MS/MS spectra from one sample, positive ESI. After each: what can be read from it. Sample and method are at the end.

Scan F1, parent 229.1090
{"peaks": [[70.0655, 38, "C4H8N+ (loss of C8H5N3O)"], [72.0812, 11], [81.0702, 21, "C6H9+ (loss of C6H4N4O)"], [84.0808, 21], [86.0966, 21], [95.0855, 21], [147.1163, 11], [163.9399, 21], [175.0574, 11], [186.1027, 403, "C11H12N3+ (loss of HNCO)"], [187.1059, 44], [189.0546, 12], [201.1135, 58, "C11H13N4+ (loss of CO)"], [229.1086, 999, "C12H13N4O+ precursor"]]}
Identity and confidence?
Best ion formula, uncertain: C12H13N4O+. RT 182 s.
Candidates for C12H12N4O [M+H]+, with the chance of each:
CC1(C)CC2(C)OC(=N)C1(C#N)C2(C#N)C#N: 0.39
none of these: 0.61

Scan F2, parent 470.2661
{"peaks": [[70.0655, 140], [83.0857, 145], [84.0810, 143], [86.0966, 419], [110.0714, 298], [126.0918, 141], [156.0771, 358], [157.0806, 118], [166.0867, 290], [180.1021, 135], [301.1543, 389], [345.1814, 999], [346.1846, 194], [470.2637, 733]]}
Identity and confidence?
Fragments with one fitting formula: 86.0966 C5H12N+, 84.0810 C5H10N+, 83.0857 C6H11+, 70.0655 C4H8N+. Possible markers: 86.0966 (leucine or isoleucine immonium). RT 185 s.

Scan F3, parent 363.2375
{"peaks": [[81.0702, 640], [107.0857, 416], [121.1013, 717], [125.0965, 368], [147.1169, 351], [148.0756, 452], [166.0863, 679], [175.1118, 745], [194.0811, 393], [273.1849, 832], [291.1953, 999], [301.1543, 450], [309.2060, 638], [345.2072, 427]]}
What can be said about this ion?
Neutral losses: 3 H2O to 309.2060. Fragments with one fitting formula: 147.1169 C11H15+, 121.1013 C9H13+, 107.0857 C8H11+, 81.0702 C6H9+. RT 185 s.

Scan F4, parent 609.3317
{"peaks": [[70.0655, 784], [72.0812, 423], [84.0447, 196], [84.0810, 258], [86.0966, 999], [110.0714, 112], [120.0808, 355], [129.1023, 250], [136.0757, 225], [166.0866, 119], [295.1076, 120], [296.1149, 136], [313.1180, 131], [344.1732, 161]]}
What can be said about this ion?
Fragments with one fitting formula: 86.0966 C5H12N+, 84.0810 C5H10N+, 84.0447 C4H6NO+, 72.0812 C4H10N+, 70.0655 C4H8N+. Possible markers: 86.0966 (leucine or isoleucine immonium), 84.0810 (lysine or pipecolate immonium), 84.0447 (glutamate or glutamine fragment). RT 178 s.

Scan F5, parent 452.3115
{"peaks": [[70.0656, 67, "C4H8N+"], [84.0809, 141, "C5H10N+"], [86.0966, 124, "C5H12N+"], [95.0606, 42, "C5H7N2+"], [95.0857, 40, "C7H11+"], [110.0714, 999, "C5H8N3+"], [111.0747, 38], [120.0811, 65], [124.0756, 50, "C7H10NO+"], [156.0770, 733, "C6H10N3O2+"], [157.0806, 48], [327.1342, 39], [435.2853, 70, "C24H39N2O5+ (loss of NH3)"], [452.3126, 819, "C24H42N3O5+ precursor"]]}
Annotation?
Ion C24H42N3O5+, likely [M+H]+ of C24H41N3O5; structure open. RT 193 s.
Candidates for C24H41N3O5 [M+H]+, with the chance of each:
O=C(O)CCCCCCCCCCCCCCCCC(=O)NC(Cc1cnc[nH]1)C(=O)O (in silico): 0.07
O=C(CCCCCCCC1OC1CCCCCCCCO)NC(Cc1cnc[nH]1)C(=O)O (in silico): 0.05
none of these: 0.88

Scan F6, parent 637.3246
{"peaks": [[70.0655, 552, "C4H8N+"], [72.0811, 365, "C4H10N+"], [84.0447, 103, "C4H6NO+"], [84.0810, 246, "C5H10N+"], [86.0966, 999, "C5H12N+"], [102.0551, 88, "C4H8NO2+"], [110.0714, 92, "C5H8N3+"], [120.0809, 486], [129.1023, 123], [136.0756, 129, "C8H10NO+"], [197.1287, 143, "C10H17N2O2+"], [215.1397, 110, "C10H19N2O3+"], [235.1083, 141, "C12H15N2O3+"], [344.1735, 203, "C19H24N2O4+•"]]}
Best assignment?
Best ion formula, uncertain: C34H45N4O8+. This ion alone may not settle the call. RT 181 s.

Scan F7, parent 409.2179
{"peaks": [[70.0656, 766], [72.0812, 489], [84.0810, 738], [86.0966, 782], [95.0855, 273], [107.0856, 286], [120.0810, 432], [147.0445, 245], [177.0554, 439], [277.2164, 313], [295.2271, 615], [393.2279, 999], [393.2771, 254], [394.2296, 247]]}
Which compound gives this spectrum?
Fragments with one fitting formula: 107.0856 C8H11+, 95.0855 C7H11+, 86.0966 C5H12N+, 84.0810 C5H10N+, 72.0812 C4H10N+, 70.0656 C4H8N+. Possible markers: 86.0966 (leucine or isoleucine immonium), 84.0810 (lysine or pipecolate immonium), 70.0656 (proline immonium). RT 182 s.

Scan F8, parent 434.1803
{"peaks": [[70.0655, 389], [72.0811, 208], [84.0810, 335], [86.0967, 494], [95.0855, 69, "C7H11+"], [107.0493, 999, "C7H7O+"], [116.0705, 138], [120.0812, 217], [130.0866, 103], [203.0698, 121, "C12H11O3+"], [227.0703, 121, "C14H11O3+"], [257.0811, 64, "C15H13O4+ (loss of C7H15NO4)"], [321.1124, 190, "C20H17O4+ (loss of C2H11NO4)"], [434.1759, 66]]}
Which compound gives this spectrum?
The ion is C22H28NO8+. This scan alone may not settle the call. RT 183 s.

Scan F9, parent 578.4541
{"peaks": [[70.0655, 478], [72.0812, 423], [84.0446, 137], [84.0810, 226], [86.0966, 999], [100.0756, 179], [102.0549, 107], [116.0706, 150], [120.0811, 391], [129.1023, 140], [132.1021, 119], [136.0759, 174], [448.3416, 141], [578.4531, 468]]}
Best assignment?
Fragments with one fitting formula: 116.0706 C5H10NO2+, 102.0549 C4H8NO2+, 86.0966 C5H12N+, 84.0810 C5H10N+, 84.0446 C4H6NO+, 72.0812 C4H10N+, 70.0655 C4H8N+. Possible markers: 86.0966 (leucine or isoleucine immonium), 84.0810 (lysine or pipecolate immonium), 70.0655 (proline immonium). RT 183 s.

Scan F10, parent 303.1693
{"peaks": [[81.0701, 25], [84.0809, 27], [86.0966, 23], [95.0857, 21], [121.1014, 21], [124.0759, 217, "C7H10NO+ (loss of C10H13NO2)"], [138.0913, 31], [180.1021, 999, "C10H14NO2+ (loss of C7H9NO)"], [181.1057, 120], [229.1346, 29], [257.1286, 117, "C15H17N2O2+ (loss of C2H6O)"], [258.1099, 47], [258.1335, 22], [303.1699, 32, "C17H23N2O3+ precursor"]]}
Identity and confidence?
Best ion formula, uncertain: C17H23N2O3+. RT 180 s.

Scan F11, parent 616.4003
{"peaks": [[70.0656, 161, "C4H8N+"], [72.0811, 326, "C4H10N+"], [84.0809, 122, "C5H10N+"], [86.0966, 300, "C5H12N+"], [120.0810, 81], [129.1024, 50], [136.0759, 49, "C8H10NO+"], [394.3123, 82], [412.3216, 55], [501.4084, 86, "C28H57N2O3S+ (loss of C3HNO4)"], [518.4320, 999, "C31H56N3O3+ (loss of H2O4S)"], [519.4344, 428], [536.4424, 846, "C31H58N3O4+ (loss of SO3)"], [537.4462, 341]]}
Identity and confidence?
Ion C31H58N3O7S+, likely [M+H]+ of C31H57N3O7S; structure open. RT 190 s.
Candidates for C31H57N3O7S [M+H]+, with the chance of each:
CC(CCC(=O)NCCCCNCCCN)C1CCC2C3C(O)CC4CC(OS(=O)(=O)O)CCC4(C)C3CC(O)C12C (in silico): 0.07
CC(CCC(=O)NCCCNCCCCN)C1CCC2C3C(O)CC4CC(OS(=O)(=O)O)CCC4(C)C3CC(O)C12C (in silico): 0.07
none of these: 0.86

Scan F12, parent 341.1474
{"peaks": [[59.0497, 151, "C3H7O+"], [84.0810, 78, "C5H10N+"], [86.0966, 49, "C5H12N+"], [103.0755, 30, "C5H11O2+"], [111.0806, 41, "C7H11O+"], [126.0912, 39, "C7H12NO+"], [131.0704, 157, "C6H11O3+"], [147.0656, 39, "C6H11O4+ (loss of C11H11N2Na)"], [179.1182, 59, "C10H15N2O+ (loss of C7H7NaO3)"], [217.0714, 476, "C10H12NNaO3+•"], [218.0748, 61], [225.1231, 39, "C11H17N2O3+ (loss of C6H5NaO)"], [313.1517, 38, "C16H22N2NaO3+ (loss of CO)"], [341.1479, 999, "C17H22N2NaO4+ precursor"]]}
Which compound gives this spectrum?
Ion C17H22N2NaO4+, likely [M+Na]+ of C17H22N2O4; structure open. This ion alone may not settle the call. RT 180 s.

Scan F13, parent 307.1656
{"peaks": [[97.0649, 117, "C6H9O+"], [122.0603, 166, "C7H8NO+ (loss of C9H15NO3)"], [138.0916, 180, "C8H12NO+ (loss of C8H11NO3)"], [140.1070, 70, "C8H14NO+ (loss of C8H9NO3)"], [150.0552, 288, "C8H8NO2+ (loss of C8H15NO2)"], [164.0706, 126, "C9H10NO2+ (loss of C7H13NO2)"], [216.1024, 999, "C13H14NO2+ (loss of C3H9NO2)"], [217.1056, 135], [230.1179, 84, "C14H16NO2+ (loss of C2H7NO2)"], [244.1331, 89, "C15H18NO2+ (loss of CH5NO2)"], [262.1070, 127, "C14H16NO4+ (loss of C2H7N)"], [272.1281, 258, "C16H18NO3+ (loss of H2O + NH3)"], [289.1544, 398, "C16H21N2O3+ (loss of H2O)"], [290.1361, 139]]}
Best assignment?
Best ion formula, uncertain: C16H23N2O4+. The call may need more than this one scan. RT 179 s.

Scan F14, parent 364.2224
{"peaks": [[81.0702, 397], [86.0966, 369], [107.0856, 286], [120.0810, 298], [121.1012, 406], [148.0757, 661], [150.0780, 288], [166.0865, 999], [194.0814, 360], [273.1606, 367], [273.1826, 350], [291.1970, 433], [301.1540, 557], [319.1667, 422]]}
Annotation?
Ranked ion formulas (unconfirmed): C19H30N3O4+ (score 0.32, explains 96%). Neutral losses: C2H7N to 319.1667, C3H9NO2 to 273.1606. Fragments with one fitting formula: 121.1012 C9H13+, 107.0856 C8H11+, 86.0966 C5H12N+, 81.0702 C6H9+. Possible markers: 86.0966 (leucine or isoleucine immonium). RT 181 s.

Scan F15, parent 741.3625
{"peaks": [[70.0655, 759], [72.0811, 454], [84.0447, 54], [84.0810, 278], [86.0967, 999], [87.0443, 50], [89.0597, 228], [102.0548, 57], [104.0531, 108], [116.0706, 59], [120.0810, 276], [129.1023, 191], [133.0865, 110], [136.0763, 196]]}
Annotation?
Fragments with one fitting formula: 136.0763 C8H10NO+, 133.0865 C6H13O3+, 116.0706 C5H10NO2+, 102.0548 C4H8NO2+, 89.0597 C4H9O2+, 86.0967 C5H12N+, 84.0810 C5H10N+, 84.0447 C4H6NO+, 72.0811 C4H10N+, 70.0655 C4H8N+. Possible markers: 136.0763 (tyrosine immonium), 89.0597 (polyethylene glycol unit), 86.0967 (leucine or isoleucine immonium). RT 185 s.

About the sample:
Sample origin: Mus musculus
MS platform: QExactive
Strain: DBA/2J
Material: feces
Time: 2 weeks
Study: Mouse Paroxetine administration
